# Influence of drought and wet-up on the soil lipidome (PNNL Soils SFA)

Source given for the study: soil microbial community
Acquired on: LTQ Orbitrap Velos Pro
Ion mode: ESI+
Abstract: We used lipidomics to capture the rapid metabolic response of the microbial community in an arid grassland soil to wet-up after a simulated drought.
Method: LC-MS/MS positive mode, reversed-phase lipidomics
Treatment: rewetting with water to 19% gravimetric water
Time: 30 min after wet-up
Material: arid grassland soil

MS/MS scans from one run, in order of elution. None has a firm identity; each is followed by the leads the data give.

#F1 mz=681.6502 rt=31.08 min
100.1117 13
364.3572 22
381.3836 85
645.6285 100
[M+H]+ of C42H84N2O4; a weak lead is CCCCCCC(O)CCCCCCCCCCC(=O)NCCCCCCNC(=O)CCCCCCCCCCC(O)CCCCCC or something close to it. Class: Fatty Acyls.
Candidates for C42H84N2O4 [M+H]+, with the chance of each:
- 58% CCCCCCC(O)CCCCCCCCCCC(=O)NCCCCCCNC(=O)CCCCCCCCCCC(O)CCCCCC
- 42% other
Peak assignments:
- m/z 100.1117 C6H14N+
- m/z 364.3572 C24H46NO+
- m/z 381.3836 C24H49N2O+
- m/z 645.6285 C42H81N2O2+

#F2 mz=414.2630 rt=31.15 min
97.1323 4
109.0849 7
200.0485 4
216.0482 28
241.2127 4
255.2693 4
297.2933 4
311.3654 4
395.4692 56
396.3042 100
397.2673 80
Composition C25H36NO4+; not identified further. This scan alone may not settle the call. Much of the strong signal is not assigned to this ion.

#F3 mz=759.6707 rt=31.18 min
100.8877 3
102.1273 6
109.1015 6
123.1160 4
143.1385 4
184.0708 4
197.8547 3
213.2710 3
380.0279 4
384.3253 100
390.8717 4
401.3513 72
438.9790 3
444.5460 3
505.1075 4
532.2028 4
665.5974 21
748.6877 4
Fragments with one fitting formula: 109.1015 C8H13+, 102.1273 C6H16N+.

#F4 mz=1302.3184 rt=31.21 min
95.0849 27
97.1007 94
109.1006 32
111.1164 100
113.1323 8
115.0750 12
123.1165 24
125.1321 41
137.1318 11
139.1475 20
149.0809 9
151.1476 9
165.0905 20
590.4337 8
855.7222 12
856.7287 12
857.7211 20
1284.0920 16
Fragments with one fitting formula: 151.1476 C11H19+, 139.1475 C10H19+, 137.1318 C10H17+, 125.1321 C9H17+, 123.1165 C9H15+, 115.0750 C6H11O2+, 113.1323 C8H17+, 111.1164 C8H15+, 109.1006 C8H13+, 97.1007 C7H13+, 95.0849 C7H11+.

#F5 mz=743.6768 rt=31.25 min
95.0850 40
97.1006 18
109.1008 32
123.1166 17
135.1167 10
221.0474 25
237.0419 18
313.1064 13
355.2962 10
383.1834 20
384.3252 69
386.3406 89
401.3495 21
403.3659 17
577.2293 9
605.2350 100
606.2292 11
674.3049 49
Ion formula probably C49H88N2NaO+. This scan alone may not settle the call.
Peak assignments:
- m/z 95.0850 C7H11+
- m/z 97.1006 C7H13+
- m/z 109.1008 C8H13+
- m/z 123.1166 C9H15+
- m/z 135.1167 C10H15+
- m/z 355.2962 C23H40NaO+
- m/z 384.3252 C26H42NO+
- m/z 386.3406 C26H44NO+
- m/z 401.3495 C24H46N2NaO+

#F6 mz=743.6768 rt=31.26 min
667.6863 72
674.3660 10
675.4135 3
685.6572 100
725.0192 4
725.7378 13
Ion formula probably C49H88N2NaO+. This scan alone may not settle the call.
Peak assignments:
- m/z 667.6863 C46H87N2+

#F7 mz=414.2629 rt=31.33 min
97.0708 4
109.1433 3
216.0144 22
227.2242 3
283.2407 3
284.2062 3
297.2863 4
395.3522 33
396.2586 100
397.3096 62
Composition C25H36NO4+; not identified further. This scan alone may not settle the call. Much of the strong signal is not assigned to this ion.

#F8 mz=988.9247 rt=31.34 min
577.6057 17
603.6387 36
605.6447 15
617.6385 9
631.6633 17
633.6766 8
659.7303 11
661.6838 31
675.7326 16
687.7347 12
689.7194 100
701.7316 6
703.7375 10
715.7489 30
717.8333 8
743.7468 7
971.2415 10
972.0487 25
Ion formula probably C63H122NO6+.

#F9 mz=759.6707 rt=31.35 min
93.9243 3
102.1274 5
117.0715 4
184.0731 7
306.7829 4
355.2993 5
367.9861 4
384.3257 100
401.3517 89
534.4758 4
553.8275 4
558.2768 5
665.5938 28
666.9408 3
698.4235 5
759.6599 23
Candidate ion formulas, none certain: C44H92N2O5P+, score 0.12. Fragments with one fitting formula: 102.1274 C6H16N+.

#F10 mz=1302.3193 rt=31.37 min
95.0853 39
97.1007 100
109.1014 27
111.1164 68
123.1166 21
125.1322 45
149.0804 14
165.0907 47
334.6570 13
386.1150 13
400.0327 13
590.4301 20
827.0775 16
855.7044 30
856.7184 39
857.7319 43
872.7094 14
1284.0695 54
Fragments with one fitting formula: 125.1322 C9H17+, 123.1166 C9H15+, 111.1164 C8H15+, 109.1014 C8H13+, 97.1007 C7H13+, 95.0853 C7H11+.

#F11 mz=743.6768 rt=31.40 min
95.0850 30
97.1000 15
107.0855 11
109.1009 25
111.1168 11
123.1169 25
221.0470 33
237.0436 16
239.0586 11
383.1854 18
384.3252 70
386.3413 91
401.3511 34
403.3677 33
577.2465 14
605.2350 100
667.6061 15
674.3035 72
Fragments with one fitting formula: 123.1169 C9H15+, 111.1168 C8H15+, 109.1009 C8H13+, 107.0855 C8H11+, 95.0850 C7H11+.

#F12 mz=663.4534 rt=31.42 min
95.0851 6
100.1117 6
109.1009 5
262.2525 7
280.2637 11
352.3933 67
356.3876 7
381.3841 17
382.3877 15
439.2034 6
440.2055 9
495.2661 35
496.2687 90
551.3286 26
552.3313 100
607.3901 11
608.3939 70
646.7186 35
Composition C42H64O4P+; not identified further.

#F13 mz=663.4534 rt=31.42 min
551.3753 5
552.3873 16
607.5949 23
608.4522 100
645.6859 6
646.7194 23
Composition C42H64O4P+; not identified further. This scan alone may not settle the call. Much of the strong signal is not assigned to this ion.

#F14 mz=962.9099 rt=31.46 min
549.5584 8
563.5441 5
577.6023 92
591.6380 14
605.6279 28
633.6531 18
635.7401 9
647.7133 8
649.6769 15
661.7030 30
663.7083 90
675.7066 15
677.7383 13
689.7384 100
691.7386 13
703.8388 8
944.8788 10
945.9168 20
Ion formula probably C61H120NO6+.

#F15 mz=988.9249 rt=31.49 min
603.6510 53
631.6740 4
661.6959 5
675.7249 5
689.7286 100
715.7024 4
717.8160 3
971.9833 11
Ion formula probably C63H122NO6+.

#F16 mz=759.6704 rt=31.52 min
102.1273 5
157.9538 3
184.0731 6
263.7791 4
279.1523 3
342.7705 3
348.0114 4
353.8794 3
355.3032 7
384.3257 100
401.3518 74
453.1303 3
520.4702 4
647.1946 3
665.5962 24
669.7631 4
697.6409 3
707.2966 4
Candidate ion formulas, none certain: C44H92N2O5P+, score 0.09.

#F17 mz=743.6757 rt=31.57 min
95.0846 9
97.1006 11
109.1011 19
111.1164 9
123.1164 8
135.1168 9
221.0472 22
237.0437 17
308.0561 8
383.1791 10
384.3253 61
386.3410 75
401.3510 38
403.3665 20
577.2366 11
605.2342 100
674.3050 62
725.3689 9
Fragments with one fitting formula: 135.1168 C10H15+, 123.1164 C9H15+, 111.1164 C8H15+, 109.1011 C8H13+, 97.1006 C7H13+, 95.0846 C7H11+.

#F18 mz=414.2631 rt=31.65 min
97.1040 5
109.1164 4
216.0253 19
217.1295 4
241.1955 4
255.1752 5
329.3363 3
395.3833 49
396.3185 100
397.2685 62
Ion formula probably C25H36NO4+. This scan alone may not settle the call. Much of the strong signal is not assigned to this ion.

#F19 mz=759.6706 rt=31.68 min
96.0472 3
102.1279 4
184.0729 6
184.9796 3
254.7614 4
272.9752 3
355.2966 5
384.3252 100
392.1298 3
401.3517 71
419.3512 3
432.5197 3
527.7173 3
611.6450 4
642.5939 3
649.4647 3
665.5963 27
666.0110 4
Candidate ion formulas, none certain: C44H92N2O5P+, score 0.11.

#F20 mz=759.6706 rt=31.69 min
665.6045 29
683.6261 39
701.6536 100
Candidate ion formulas, none certain: C44H92N2O5P+, score 0.08.

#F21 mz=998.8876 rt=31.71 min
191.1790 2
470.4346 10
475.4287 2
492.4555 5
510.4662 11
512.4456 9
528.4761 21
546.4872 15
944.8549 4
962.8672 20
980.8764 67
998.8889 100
Mass differences fit H2O to 980.8764, 2 H2O to 962.8672.

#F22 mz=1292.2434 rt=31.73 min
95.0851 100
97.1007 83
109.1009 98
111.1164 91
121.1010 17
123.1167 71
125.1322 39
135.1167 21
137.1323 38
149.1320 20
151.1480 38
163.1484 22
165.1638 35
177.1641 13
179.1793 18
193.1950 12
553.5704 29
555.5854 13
Fragments with one fitting formula: 165.1638 C12H21+, 163.1484 C12H19+, 151.1480 C11H19+, 149.1320 C11H17+, 137.1323 C10H17+, 135.1167 C10H15+, 125.1322 C9H17+, 123.1167 C9H15+, 121.1010 C9H13+, 111.1164 C8H15+, 109.1009 C8H13+, 97.1007 C7H13+, 95.0851 C7H11+.

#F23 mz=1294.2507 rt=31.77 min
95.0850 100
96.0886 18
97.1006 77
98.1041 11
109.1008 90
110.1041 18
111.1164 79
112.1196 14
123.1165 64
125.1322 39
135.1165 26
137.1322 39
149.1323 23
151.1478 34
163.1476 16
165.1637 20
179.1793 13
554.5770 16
Fragments with one fitting formula: 165.1637 C12H21+, 163.1476 C12H19+, 151.1478 C11H19+, 149.1323 C11H17+, 137.1322 C10H17+, 135.1165 C10H15+, 125.1322 C9H17+, 123.1165 C9H15+, 111.1164 C8H15+, 109.1008 C8H13+, 97.1006 C7H13+, 95.0850 C7H11+.

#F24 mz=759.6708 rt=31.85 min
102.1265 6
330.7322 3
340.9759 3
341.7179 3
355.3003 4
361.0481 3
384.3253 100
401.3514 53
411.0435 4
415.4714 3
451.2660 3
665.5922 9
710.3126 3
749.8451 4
Candidate ion formulas, none certain: C44H92N2O5P+, score 0.17.

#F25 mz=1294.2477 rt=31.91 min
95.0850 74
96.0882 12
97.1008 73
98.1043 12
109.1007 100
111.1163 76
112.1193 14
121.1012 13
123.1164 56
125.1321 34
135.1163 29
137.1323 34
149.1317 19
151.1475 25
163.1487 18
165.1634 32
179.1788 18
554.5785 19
Fragments with one fitting formula: 165.1634 C12H21+, 151.1475 C11H19+, 149.1317 C11H17+, 137.1323 C10H17+, 135.1163 C10H15+, 125.1321 C9H17+, 123.1164 C9H15+, 121.1012 C9H13+, 111.1163 C8H15+, 109.1007 C8H13+, 97.1008 C7H13+, 95.0850 C7H11+.
